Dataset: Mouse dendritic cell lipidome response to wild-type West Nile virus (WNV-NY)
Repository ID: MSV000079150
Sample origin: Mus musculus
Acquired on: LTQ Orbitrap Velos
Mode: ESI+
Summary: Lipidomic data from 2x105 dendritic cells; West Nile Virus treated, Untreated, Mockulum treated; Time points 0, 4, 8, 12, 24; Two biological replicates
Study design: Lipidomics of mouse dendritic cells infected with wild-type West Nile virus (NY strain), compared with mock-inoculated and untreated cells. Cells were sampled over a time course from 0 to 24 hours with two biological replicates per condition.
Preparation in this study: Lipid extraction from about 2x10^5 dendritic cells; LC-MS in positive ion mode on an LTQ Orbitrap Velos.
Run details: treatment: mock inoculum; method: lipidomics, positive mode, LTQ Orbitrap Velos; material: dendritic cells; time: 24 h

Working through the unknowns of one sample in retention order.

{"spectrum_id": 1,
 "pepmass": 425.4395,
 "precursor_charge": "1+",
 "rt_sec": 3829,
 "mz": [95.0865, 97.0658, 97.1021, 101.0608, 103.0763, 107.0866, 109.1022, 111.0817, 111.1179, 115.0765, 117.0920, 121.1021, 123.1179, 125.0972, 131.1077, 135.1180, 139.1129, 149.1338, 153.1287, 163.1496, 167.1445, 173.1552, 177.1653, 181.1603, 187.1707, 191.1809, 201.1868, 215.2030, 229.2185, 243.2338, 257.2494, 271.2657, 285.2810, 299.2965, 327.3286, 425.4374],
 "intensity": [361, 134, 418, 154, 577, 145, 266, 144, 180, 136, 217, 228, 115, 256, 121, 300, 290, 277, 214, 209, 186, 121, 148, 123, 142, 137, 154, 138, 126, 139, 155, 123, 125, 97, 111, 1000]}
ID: Tentatively methyl heptacosanoate, CCCCCCCCCCCCCCCCCCCCCCCCCCC(=O)OC or a related isomer (C28H56O2, [M+H]+). Confidence 0.50.
Candidates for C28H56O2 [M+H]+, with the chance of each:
- methyl heptacosanoate, CCCCCCCCCCCCCCCCCCCCCCCCCCC(=O)OC (0.14)
- ethyl hexacosanoate, CCCCCCCCCCCCCCCCCCCCCCCCCC(=O)OCC (0.04)
- octacosanoate, CCCCCCCCCCCCCCCCCCCCCCCCCCCC(=O)O (0.03)
- none of these (0.79)
Assigned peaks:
- 425.4374 = precursor
- 327.3286 = C21H43O2+ (C7H14 lost)
- 299.2965 = C19H39O2+ (C9H18 lost)
- 285.2810 = C18H37O2+ (C10H20 lost)
- 271.2657 = C17H35O2+ (C11H22 lost)
- 257.2494 = C16H33O2+ (C12H24 lost)
- 243.2338 = C15H31O2+ (C13H26 lost)
- 229.2185 = C14H29O2+ (C14H28 lost)
- 215.2030 = C13H27O2+
- 201.1868 = C12H25O2+
- 191.1809 = C14H23+
- 187.1707 = C11H23O2+
- 181.1603 = C12H21O+
- 177.1653 = C13H21+
- 173.1552 = C10H21O2+
- 167.1445 = C11H19O+
- 163.1496 = C12H19+
- 153.1287 = C10H17O+
- 149.1338 = C11H17+
- 139.1129 = C9H15O+
- 135.1180 = C10H15+
- 131.1077 = C7H15O2+
- 125.0972 = C8H13O+
- 123.1179 = C9H15+
- 121.1021 = C9H13+
- 117.0920 = C6H13O2+
- 115.0765 = C6H11O2+
- 111.1179 = C8H15+
- 111.0817 = C7H11O+
- 109.1022 = C8H13+
- 107.0866 = C8H11+
- 103.0763 = C5H11O2+
- 101.0608 = C5H9O2+
- 97.1021 = C7H13+
- 97.0658 = C6H9O+
- 95.0865 = C7H11+

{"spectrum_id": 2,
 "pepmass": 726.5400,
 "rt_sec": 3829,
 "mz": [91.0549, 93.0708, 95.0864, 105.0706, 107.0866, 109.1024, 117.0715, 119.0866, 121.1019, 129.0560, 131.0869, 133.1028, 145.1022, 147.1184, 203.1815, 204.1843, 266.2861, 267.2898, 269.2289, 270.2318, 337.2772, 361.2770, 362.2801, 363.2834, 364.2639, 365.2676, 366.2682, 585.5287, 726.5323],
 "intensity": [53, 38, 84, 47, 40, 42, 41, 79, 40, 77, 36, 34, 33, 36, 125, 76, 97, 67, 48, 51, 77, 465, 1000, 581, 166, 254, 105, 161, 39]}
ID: By mass alone: 129.0560 C6H9O3+, 119.0866 C9H11+, 95.0864 C7H11+, 91.0549 C7H7+. Formula: undetermined. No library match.

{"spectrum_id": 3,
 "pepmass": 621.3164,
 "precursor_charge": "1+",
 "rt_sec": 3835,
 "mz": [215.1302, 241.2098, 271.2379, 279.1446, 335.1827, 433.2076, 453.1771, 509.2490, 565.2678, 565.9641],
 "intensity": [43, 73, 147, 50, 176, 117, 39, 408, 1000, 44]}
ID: Ion formula C33H51O7P2+; adduct and structure open. This scan alone may not settle the call.

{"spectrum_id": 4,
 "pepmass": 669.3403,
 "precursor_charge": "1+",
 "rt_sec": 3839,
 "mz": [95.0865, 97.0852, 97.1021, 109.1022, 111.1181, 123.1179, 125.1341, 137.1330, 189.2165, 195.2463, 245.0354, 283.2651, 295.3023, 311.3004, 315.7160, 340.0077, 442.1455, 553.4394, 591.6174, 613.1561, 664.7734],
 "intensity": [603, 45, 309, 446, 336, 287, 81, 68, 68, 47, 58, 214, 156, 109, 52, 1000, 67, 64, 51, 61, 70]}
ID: Tentative composition C34H55O9P2+. The call may need more than this one scan. Confidence 0.61.
Candidates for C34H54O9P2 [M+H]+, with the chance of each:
- COP(=O)(OCC1(CO)COP(=O)(Oc2ccc(C(C)(C)C)cc2C(C)(C)C)OC1)Oc1ccc(C(C)(C)C)cc1C(C)(C)C (in silico) (0.10)
- none of these (0.90)
Assigned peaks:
- 340.0077 = C17H10O4P2+•
- 295.3023 = C20H39O+
- 283.2651 = C18H35O2+
- 245.0354 = C6H15O6P2+
- 137.1330 = C10H17+
- 125.1341 = C9H17+
- 123.1179 = C9H15+
- 111.1181 = C8H15+
- 109.1022 = C8H13+
- 97.1021 = C7H13+
- 95.0865 = C7H11+

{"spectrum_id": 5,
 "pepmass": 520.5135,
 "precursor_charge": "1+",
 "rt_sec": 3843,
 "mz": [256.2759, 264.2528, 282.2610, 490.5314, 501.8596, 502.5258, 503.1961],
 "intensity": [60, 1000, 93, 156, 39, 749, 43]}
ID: Ion formula C34H66NO2+; adduct and structure open. This scan alone may not settle the call. Much of the strong signal is not assigned to this ion.

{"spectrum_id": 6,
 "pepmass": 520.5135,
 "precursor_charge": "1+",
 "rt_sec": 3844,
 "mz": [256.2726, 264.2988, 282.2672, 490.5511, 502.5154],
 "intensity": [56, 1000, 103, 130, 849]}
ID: Ion formula C34H66NO2+; adduct and structure open. This scan alone may not settle the call. Much of the strong signal is not assigned to this ion.

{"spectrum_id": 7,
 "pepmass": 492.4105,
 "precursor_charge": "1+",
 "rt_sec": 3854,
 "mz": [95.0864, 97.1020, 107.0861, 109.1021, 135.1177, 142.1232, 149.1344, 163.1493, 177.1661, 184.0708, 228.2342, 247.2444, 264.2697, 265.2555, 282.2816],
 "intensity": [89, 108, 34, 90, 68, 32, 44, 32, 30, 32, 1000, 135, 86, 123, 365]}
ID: Formula candidates: C30H54NO4+ (68% of fragment height). The first would be C30H53NO4 as [M+H]+. Under C30H54NO4+: assigned ions: 282.2816 C18H36NO+, 265.2555 C18H33O+, 247.2444 C18H31+, 228.2342 C14H30NO+, 149.1344 C11H17+, 135.1177 C10H15+, 109.1021 C8H13+, 97.1020 C7H13+, 95.0864 C7H11+. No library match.

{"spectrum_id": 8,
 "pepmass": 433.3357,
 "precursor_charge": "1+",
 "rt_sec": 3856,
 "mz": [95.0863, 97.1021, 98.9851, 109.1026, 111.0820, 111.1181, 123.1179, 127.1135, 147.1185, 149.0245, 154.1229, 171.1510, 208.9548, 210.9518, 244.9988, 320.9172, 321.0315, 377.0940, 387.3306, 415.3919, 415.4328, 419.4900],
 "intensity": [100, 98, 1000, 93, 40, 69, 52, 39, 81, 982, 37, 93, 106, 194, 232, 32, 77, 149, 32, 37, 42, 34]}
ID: Tentative composition C27H45O4+.

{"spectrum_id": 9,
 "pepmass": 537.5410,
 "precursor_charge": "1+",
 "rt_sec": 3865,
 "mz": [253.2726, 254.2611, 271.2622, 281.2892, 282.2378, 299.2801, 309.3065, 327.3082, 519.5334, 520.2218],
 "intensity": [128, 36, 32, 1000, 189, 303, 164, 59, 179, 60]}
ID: Ion formula C34H69N2O2+; adduct and structure open. This scan alone may not settle the call. Much of the strong signal is not assigned to this ion.

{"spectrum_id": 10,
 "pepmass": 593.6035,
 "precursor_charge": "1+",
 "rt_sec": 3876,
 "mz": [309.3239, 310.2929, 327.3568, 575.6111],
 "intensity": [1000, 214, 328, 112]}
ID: Ion formula C38H77N2O2+; adduct and structure open.

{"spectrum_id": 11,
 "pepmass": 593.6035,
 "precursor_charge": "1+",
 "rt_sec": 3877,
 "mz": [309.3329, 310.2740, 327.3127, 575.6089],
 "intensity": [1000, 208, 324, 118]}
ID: Ion formula C38H77N2O2+; adduct and structure open. Much of the strong signal is not assigned to this ion.

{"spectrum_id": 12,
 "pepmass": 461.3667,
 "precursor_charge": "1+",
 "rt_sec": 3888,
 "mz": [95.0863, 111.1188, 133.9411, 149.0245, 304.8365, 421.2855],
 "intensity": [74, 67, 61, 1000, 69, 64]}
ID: C29H49O4+; most likely C29H48O4 as [M+H]+. No structure assigned. Confidence 0.74.
Candidates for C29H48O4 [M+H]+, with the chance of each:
- 1-O-decyl 2-O-undecyl benzene-1,2-dicarboxylate, CCCCCCCCCCCOC(=O)c1ccccc1C(=O)OCCCCCCCCCC (0.20)
- 1-O-decyl 2-O-(9-methyldecyl) benzene-1,2-dicarboxylate, CCCCCCCCCCOC(=O)c1ccccc1C(=O)OCCCCCCCCC(C)C (0.06)
- 1-O-hexadecyl 2-O-(3-methylbutyl) benzene-1,2-dicarboxylate, CCCCCCCCCCCCCCCCOC(=O)c1ccccc1C(=O)OCCC(C)C (0.05)
- CCCCCCCCCCCCCCOC(=O)c1ccccc1C(=O)OC(C)CCC(C)C (0.04)
- 2-O-(8-methylnonyl) 1-O-undecyl benzene-1,2-dicarboxylate, CCCCCCCCCCCOC(=O)c1ccccc1C(=O)OCCCCCCCC(C)C (0.04)
- none of these (0.61)
Assigned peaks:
- 149.0245 = C8H5O3+
- 111.1188 = C8H15+
- 95.0863 = C7H11+

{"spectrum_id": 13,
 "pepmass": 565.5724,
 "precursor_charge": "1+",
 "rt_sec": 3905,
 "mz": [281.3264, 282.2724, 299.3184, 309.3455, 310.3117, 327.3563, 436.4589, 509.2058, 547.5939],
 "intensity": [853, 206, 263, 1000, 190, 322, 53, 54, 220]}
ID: Ion formula C36H73N2O2+; adduct and structure open. This scan alone may not settle the call. Much of the strong signal is not assigned to this ion.

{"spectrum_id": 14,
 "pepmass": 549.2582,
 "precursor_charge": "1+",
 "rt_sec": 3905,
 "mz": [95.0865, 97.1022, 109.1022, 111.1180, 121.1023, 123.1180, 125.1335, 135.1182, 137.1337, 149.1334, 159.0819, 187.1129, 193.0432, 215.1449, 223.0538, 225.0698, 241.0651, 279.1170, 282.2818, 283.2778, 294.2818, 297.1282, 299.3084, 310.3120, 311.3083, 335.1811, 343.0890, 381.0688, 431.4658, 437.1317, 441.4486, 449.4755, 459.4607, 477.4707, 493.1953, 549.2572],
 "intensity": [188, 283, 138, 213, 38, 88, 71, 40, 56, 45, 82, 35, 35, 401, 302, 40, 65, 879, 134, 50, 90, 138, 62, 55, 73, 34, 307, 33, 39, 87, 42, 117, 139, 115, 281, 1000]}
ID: C29H43O6P2+; most likely C29H42O6P2 as [M+H]+. No structure assigned. Confidence 0.81.
Candidates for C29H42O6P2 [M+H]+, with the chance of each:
- CC(C)(C)c1ccc(OP2OCC3(CO2)COP(Oc2ccc(C(C)(C)C)cc2C(C)(C)C)OC3)cc1 (0.29)
- CC(C)(C)c1ccc(OP2OCC3(COP(Oc4ccccc4C(C)(C)C)OC3)CO2)c(C(C)(C)C)c1 (0.15)
- none of these (0.56)
Assigned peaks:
- 549.2572 = precursor
- 493.1953 = C25H35O6P2+ (C4H8 lost)
- 437.1317 = C21H27O6P2+ (C8H16 lost)
- 343.0890 = C15H21O5P2+
- 279.1170 = C15H20O3P+
- 225.0698 = C11H14O3P+
- 223.0538 = C11H12O3P+
- 215.1449 = C15H19O+
- 159.0819 = C11H11O+
- 149.1334 = C11H17+
- 137.1337 = C10H17+
- 135.1182 = C10H15+
- 125.1335 = C9H17+
- 123.1180 = C9H15+
- 121.1023 = C9H13+
- 111.1180 = C8H15+
- 109.1022 = C8H13+
- 97.1022 = C7H13+
- 95.0865 = C7H11+

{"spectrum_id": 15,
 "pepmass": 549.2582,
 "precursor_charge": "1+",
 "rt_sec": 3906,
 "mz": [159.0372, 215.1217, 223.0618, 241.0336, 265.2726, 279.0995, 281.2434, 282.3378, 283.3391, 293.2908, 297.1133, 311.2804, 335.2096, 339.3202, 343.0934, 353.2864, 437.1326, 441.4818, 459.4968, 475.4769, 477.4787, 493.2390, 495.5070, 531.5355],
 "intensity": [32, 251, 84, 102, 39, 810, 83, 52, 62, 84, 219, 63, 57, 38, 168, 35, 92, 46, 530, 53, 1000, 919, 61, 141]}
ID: Tentative composition C29H43O6P2+. This scan alone may not settle the call. Much of the strong signal is not assigned to this ion.

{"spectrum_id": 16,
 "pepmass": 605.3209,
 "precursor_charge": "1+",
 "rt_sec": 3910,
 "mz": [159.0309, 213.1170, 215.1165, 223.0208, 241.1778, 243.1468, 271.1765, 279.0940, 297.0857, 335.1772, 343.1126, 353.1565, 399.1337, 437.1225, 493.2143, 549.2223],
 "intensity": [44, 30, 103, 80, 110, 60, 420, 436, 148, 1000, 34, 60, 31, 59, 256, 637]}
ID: Likely Bis (2,4-di-tert-butylphenyl) pentaerythritol diphosphite, CC(C)(C)c1ccc(OP2OCC3(CO2)COP(Oc2ccc(C(C)(C)C)cc2C(C)(C)C)OC3)c(C(C)(C)C)c1 (C33H50O6P2, [M+H]+). This scan alone may not settle the call. Confidence 0.73.
Candidates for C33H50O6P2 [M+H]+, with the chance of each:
- Bis (2,4-di-tert-butylphenyl) pentaerythritol diphosphite, CC(C)(C)c1ccc(OP2OCC3(CO2)COP(Oc2ccc(C(C)(C)C)cc2C(C)(C)C)OC3)c(C(C)(C)C)c1 (0.73)
- none of these (0.27)
Assigned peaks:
- 335.1772 = C12H33O6P2+
- 279.0940 = C11H21O4P2+
